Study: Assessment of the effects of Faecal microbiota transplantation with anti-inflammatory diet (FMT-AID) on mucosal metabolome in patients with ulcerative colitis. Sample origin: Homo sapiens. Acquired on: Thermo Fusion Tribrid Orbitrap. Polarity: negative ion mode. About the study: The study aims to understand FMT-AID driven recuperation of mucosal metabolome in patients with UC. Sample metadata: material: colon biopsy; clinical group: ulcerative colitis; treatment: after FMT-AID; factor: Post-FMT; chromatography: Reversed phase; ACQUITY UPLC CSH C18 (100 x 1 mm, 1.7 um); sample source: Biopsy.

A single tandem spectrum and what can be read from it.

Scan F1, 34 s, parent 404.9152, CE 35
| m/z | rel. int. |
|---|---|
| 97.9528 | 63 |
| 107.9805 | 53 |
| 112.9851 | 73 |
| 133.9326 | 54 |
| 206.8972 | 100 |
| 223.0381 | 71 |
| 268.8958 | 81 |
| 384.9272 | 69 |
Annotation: Likely inorganic or metal-containing ion. Confidence 0.65. The spectrum may be mixed.
